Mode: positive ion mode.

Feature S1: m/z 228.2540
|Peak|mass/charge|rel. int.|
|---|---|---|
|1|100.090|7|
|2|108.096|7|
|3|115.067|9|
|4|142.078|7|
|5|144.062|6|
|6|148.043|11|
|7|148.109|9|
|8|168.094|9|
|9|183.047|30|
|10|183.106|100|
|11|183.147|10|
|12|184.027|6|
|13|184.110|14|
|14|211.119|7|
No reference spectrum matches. No confident formula. It comes off at 555 s.

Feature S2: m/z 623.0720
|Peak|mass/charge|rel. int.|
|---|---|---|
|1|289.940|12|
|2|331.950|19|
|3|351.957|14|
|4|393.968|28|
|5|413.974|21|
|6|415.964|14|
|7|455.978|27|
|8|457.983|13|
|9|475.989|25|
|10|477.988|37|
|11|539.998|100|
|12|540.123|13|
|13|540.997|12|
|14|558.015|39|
Likely inorganic or metal-containing ion. It comes off at 561 s.

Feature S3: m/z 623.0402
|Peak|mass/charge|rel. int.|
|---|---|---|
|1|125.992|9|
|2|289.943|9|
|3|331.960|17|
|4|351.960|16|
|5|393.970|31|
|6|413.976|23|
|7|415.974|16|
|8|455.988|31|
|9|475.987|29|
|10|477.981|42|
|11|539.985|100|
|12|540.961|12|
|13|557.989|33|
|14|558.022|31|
Likely inorganic or metal-containing ion. It comes off at 563 s.

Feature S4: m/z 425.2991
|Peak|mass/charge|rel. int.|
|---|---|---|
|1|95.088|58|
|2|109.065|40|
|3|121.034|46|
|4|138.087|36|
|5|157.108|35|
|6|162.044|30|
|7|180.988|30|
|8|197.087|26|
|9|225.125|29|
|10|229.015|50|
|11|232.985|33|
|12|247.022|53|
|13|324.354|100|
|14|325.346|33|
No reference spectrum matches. No confident formula. Fragments with one fitting formula: 157.108 C6H13N4O+, 109.065 C7H9O+. It comes off at 574 s.

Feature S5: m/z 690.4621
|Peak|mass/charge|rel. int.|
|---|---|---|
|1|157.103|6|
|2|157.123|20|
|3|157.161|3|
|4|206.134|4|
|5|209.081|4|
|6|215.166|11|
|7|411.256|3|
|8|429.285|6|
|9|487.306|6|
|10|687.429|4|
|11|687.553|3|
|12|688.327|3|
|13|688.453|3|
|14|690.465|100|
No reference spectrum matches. No confident formula. Fragments with one fitting formula: 157.123 C9H17O2+. It comes off at 696 s.

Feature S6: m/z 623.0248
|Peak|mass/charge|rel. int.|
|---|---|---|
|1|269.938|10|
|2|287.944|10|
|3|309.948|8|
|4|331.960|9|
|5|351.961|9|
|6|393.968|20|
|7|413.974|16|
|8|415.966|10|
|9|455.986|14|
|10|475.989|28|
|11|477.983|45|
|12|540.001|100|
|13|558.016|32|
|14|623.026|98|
Likely inorganic or metal-containing ion. It comes off at 696 s.

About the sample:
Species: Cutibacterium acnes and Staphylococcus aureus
Instrument: maXis
Preparation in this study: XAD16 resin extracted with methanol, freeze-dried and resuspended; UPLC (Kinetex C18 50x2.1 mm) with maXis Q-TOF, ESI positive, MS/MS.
Study design: Monocultures and cocultures of the skin bacteria Cutibacterium acnes and Staphylococcus aureus were grown anaerobically in BHI medium with XAD16 resin. The study asks how coculture changes the secreted metabolite profile compared with monocultures and medium controls.
Material: culture XAD16 extract
Treatment: coculture
Method: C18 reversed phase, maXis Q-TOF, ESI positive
Setting: anaerobic
Medium: BHI with XAD16
Strain: KPA171202 and JE2
Extract: methanol-water (4:1)
Study: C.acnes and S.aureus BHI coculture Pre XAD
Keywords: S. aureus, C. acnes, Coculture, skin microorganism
